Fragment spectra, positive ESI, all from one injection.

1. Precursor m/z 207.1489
149.0709:42[C8H9N2O+] 131.0608:40 123.0549:93[C6H7N2O+] 121.0761:91[C7H9N2+] 118.0653:26[C8H8N+] 109.0765:24[C6H9N2+] 107.0607:21[C6H7N2+] 95.0602:100[C5H7N2+] 94.0641:25[C6H8N+] 94.0517:33[C5H6N2+•] 92.0500:22[C6H6N+] 81.0454:51[C4H5N2+] 80.0495:29[C5H6N+] 79.0541:25[C6H7+] 77.0386:29[C6H5+] 68.0498:47[C4H6N+] 67.0539:32[C5H7+] 55.0413:26 54.0336:40[C3H4N+] 43.0537:75[C3H7+] 42.0334:21[C2H4N+] 41.0384:63[C3H5+]
Ion C12H19N2O+, likely [M+H]+ of C12H18N2O; structure open. Confidence 0.84. Eluted at 381 s.

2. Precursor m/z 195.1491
195.1487:100[C11H19N2O+ (precursor)] 180.1253:17[C10H16N2O+•] 171.0621:9 166.1094:38[C9H14N2O+•] 163.9884:5 153.1015:53[C8H13N2O+] 152.0941:23[C8H12N2O+•] 151.1234:10[C9H15N2+] 151.0862:60[C8H11N2O+] 150.1266:5[C10H16N+] 141.1022:9[C7H13N2O+] 139.1229:6[C8H15N2+] 138.0784:7[C7H10N2O+•] 135.0902:5 125.1072:14[C7H13N2+] 123.0537:6 70.0653:9[C4H8N+] 69.0642:5 66.0177:5 66.0046:10 59.0480:10[C3H7O+] 51.9392:5
Tentative composition C11H19N2O+. Confidence 0.83. Eluted at 386 s.

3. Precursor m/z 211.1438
211.1456:4[C11H19N2O2+ (precursor)] 193.1342:100 177.1016:10[C10H13N2O+] 175.1246:7 165.1382:5[C10H17N2+] 165.1016:15[C9H13N2O+] 164.0948:7 163.0851:6 160.0995:5 159.0927:4 151.0862:53[C8H11N2O+] 148.1107:4 145.0761:6[C9H9N2+] 123.0917:14[C7H11N2+] 96.0786:7 94.0631:4 82.0649:24[C5H8N+] 55.0539:5[C4H7+]
Ion C11H19N2O2+, likely [M+H]+ of C11H18N2O2; structure open. Confidence 0.71. Eluted at 359 s.

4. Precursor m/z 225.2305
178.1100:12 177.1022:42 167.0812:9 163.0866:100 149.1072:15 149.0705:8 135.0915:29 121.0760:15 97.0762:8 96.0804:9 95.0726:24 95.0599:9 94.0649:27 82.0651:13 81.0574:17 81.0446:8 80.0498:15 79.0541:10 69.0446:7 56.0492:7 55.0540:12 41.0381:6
Fragments with one fitting formula: 96.0804 C6H10N+, 69.0446 C3H5N2+, 56.0492 C3H6N+, 55.0540 C4H7+, 41.0381 C3H5+. Formula: undetermined. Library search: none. Eluted at 367 s.

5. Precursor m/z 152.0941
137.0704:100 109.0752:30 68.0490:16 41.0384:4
Fragments with one fitting formula: 109.0752 C6H9N2+. Formula: undetermined. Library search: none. Eluted at 391 s.

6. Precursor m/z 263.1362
263.1365:30[C12H20N2NaO3+ (precursor)] 191.0787:100[C8H12N2NaO2+] 174.0762:29[C8H11N2NaO+•] 159.0522:22[C7H8N2NaO+] 148.0227:8
Tentative composition C12H20N2NaO3+. Confidence 0.59. Eluted at 336 s.
Candidates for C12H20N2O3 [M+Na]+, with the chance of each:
  CCC(C)(O)c1cnc(CC(C)C)c(=O)n1O 0.10
  not listed 0.90

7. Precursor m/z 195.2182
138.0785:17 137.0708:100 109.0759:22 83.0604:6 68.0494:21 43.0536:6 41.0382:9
Formula: undetermined. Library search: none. Eluted at 394 s.

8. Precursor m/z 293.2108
177.1267:4[C12H17O+] 159.0077:5 145.1011:12[C11H13+] 135.1157:6[C10H15+] 131.0886:5 129.0697:5[C10H9+] 121.0987:7 121.0643:6[C8H9O+] 119.0862:6[C9H11+] 105.0667:4 95.0855:9[C7H11+] 91.0535:7[C7H7+] 81.0698:28[C6H9+] 79.0537:5[C6H7+] 69.0698:100[C5H9+] 67.0543:9[C5H7+] 55.0172:16[C3H3O+] 41.0382:13[C3H5+]
Ion C18H29O3+, likely [M+H]+ of C18H28O3; structure open. Confidence 0.84. Eluted at 348 s.

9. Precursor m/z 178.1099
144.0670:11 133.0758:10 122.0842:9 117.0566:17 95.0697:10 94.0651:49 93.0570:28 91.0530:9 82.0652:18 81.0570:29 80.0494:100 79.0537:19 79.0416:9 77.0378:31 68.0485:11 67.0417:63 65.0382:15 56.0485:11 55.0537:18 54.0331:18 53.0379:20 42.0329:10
Fragments with one fitting formula: 133.0758 C8H9N2+, 56.0485 C3H6N+, 55.0537 C4H7+, 42.0329 C2H4N+. Formula: undetermined. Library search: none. Eluted at 368 s.

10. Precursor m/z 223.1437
137.0697:100[C7H9N2O+] 132.0668:17 125.0696:14 120.9524:23 109.0740:59 94.0649:47[C6H8N+] 94.0498:15 93.0703:29[C7H9+] 83.0598:14[C4H7N2+] 82.0639:23 81.0328:22[C5H5O+] 80.0485:48[C5H6N+] 77.0383:37[C6H5+] 68.0490:60[C4H6N+] 67.0534:49[C5H7+] 67.0432:16 65.0372:26 57.0691:20[C4H9+] 56.9412:16 55.9344:13 55.0546:29[C4H7+] 41.0374:51
Tentative composition C12H19N2O2+. Confidence 0.82. Eluted at 345 s.

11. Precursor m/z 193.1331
178.1090:15[C10H14N2O+•] 163.0863:69[C9H11N2O+] 135.0918:73[C8H11N2+] 132.0789:16 130.0636:17 121.0756:16[C7H9N2+] 118.0631:17 117.0692:18[C9H9+] 95.0577:16 94.0636:55 82.0644:35[C5H8N+] 81.0566:90 81.0446:19[C4H5N2+] 80.0489:86[C5H6N+] 79.0418:16 77.0389:100[C6H5+] 68.0491:23[C4H6N+] 67.0533:29[C5H7+] 56.9652:15 55.0543:59[C4H7+] 54.0333:33[C3H4N+] 53.0385:17[C4H5+]
Ion C11H17N2O+, likely [M+H]+ of C11H16N2O; structure open. Confidence 0.86. Eluted at 318 s.
Candidates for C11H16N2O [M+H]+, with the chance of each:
  Le-pyrrolopyrazine C, CCC(C)c1ncc2n(c1=O)CCC2 0.16
  3,7-di(propan-2-yl)imidazo[5,1-b][1,3]oxazole, CC(C)c1ncn2c(C(C)C)coc12 0.03
  not listed 0.81

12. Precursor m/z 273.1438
112.9210:4 88.0748:5[C4H10NO+] 84.0797:6[C5H10N+] 83.0729:4 83.0479:5 82.0294:6[C4H4NO+] 73.0641:32[C4H9O+] 68.0491:12[C4H6N+] 67.0533:7[C5H7+] 57.0699:8[C4H9+] 57.0328:4[C3H5O+] 55.0541:100[C4H7+] 53.0384:12[C4H5+] 43.0531:7 43.0169:5[C2H3O+] 42.0337:8[C2H4N+] 41.0382:15[C3H5+]
Tentative composition C12H21N2O5+. Confidence 0.58. Eluted at 395 s.

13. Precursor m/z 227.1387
227.1361:43[C11H19N2O3+ (precursor)] 209.1535:30 209.1289:25[C11H17N2O2+] 192.1250:29[C11H16N2O+•] 185.1127:27 184.1116:20 166.1102:20[C9H14N2O+•] 155.0810:65[C7H11N2O2+] 153.1008:19 151.0872:46 139.0859:38[C7H11N2O+] 138.0811:53 137.0701:100[C7H9N2O+] 123.0559:30[C6H7N2O+] 112.0749:18[C6H10NO+] 110.0465:33[C5H6N2O+•] 109.0763:25[C6H9N2+] 109.0382:25 94.0651:20[C6H8N+] 85.0645:20[C5H9O+] 83.0493:28[C5H7O+] 67.0287:26[C3H3N2+]
Ion C11H19N2O3+, likely [M+H]+ of C11H18N2O3; structure open. Confidence 0.80. Eluted at 310 s.

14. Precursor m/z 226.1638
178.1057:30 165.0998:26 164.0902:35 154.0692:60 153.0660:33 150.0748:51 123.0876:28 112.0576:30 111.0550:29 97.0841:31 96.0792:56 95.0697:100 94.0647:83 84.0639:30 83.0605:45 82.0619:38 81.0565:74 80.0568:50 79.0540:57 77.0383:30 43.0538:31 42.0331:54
Tentative composition C12H21N2O2+. What was isolated is the M+1 isotope of that ion. Eluted at 351 s.

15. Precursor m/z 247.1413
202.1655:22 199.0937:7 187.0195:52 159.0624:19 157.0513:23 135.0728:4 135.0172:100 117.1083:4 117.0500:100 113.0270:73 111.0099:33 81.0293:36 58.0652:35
Tentative composition C12H20N2NaO2+. This ion alone may not settle the call. Eluted at 321 s.

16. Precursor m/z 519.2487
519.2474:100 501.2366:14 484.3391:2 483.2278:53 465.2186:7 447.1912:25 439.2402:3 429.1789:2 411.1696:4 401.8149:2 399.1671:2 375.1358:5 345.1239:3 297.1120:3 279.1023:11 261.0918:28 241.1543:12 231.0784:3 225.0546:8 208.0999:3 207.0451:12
Mass differences fit H2O to 501.2366, 2 H2O to 483.2278. Formula candidates: C25H40N2NaO6S+, score 0.35. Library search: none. Eluted at 337 s.

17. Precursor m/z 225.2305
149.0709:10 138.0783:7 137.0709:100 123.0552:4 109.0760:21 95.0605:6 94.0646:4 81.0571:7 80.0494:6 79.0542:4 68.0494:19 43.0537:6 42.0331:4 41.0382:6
Fragments with one fitting formula: 68.0494 C4H6N+, 43.0537 C3H7+, 41.0382 C3H5+. Formula: undetermined. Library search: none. Eluted at 307 s.

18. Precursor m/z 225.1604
225.1595:21[C12H21N2O2+ (precursor)] 207.1492:100[C12H19N2O+] 193.1334:13[C11H17N2O+] 165.1027:5[C9H13N2O+]
Ion C12H21N2O2+, likely [M+H]+ of C12H20N2O2; structure open. This scan alone may not settle the call. Confidence 0.71. Eluted at 387 s.

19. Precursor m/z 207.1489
163.0863:45[C9H11N2O+] 159.0908:50[C10H11N2+] 149.1068:38[C9H13N2+] 149.0706:18[C8H9N2O+] 145.0772:35 137.0710:24[C7H9N2O+] 135.0551:30[C7H7N2O+] 121.0762:40[C7H9N2+] 119.0618:24 118.0646:25[C8H8N+] 109.0756:40[C6H9N2+] 108.0685:50[C6H8N2+•] 107.0603:100[C6H7N2+] 96.0811:21[C6H10N+] 95.0611:35[C5H7N2+] 94.0646:19[C6H8N+] 84.0792:24 80.0495:46[C5H6N+] 79.0536:19[C6H7+] 68.0494:80[C4H6N+] 67.0547:43[C5H7+] 54.0330:22[C3H4N+]
Ion C12H19N2O+, likely [M+H]+ of C12H18N2O; structure open. Confidence 0.76. Eluted at 321 s.

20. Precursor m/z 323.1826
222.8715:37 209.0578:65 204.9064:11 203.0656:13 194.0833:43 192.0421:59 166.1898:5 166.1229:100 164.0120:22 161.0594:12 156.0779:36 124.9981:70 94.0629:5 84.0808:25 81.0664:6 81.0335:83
Fragments with one fitting formula: 166.1229 C10H16NO+, 84.0808 C5H10N+, 81.0335 C5H5O+. Formula: undetermined. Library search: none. Eluted at 333 s.

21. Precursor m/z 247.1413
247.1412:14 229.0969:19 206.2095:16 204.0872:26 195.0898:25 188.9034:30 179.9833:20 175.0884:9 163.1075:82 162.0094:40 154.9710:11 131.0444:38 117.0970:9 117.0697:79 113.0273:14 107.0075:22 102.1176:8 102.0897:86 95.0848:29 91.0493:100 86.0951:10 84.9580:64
Tentative composition C12H20N2NaO2+. This ion alone may not settle the call. Much of the strong signal is not assigned to this ion. Eluted at 382 s.

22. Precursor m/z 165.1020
165.1018:56[C9H13N2O+ (precursor)] 150.0781:23[C8H10N2O+•] 149.0719:19 137.1075:18[C8H13N2+] 122.0826:22[C7H10N2+•] 121.0756:12[C7H9N2+] 120.0804:35[C8H10N+] 97.0872:13 96.0802:100[C6H10N+] 95.0601:32[C5H7N2+] 95.0327:12 94.0644:50[C6H8N+] 83.0603:18 81.0571:77 80.0492:21[C5H6N+] 79.0541:97[C6H7+] 77.0379:20[C6H5+] 69.0687:35 67.9798:12 67.0546:18[C5H7+] 56.0484:12[C3H6N+] 42.0331:51[C2H4N+]
Ion C9H13N2O+, likely [M+H]+ of C9H12N2O; structure open. Confidence 0.78. Eluted at 356 s.

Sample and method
Organism or sample type: Aspergillus section Flavi
Acquired on: Agilent Quadrupole Time-of-Flight LC/MS
Preparation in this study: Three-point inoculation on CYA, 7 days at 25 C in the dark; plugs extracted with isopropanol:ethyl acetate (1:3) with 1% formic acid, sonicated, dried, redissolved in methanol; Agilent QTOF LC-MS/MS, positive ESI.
Medium: Czapek yeast agar (CYA)
Material: agar culture plugs
Extract: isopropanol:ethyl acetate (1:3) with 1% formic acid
Time: 7 days
Dataset: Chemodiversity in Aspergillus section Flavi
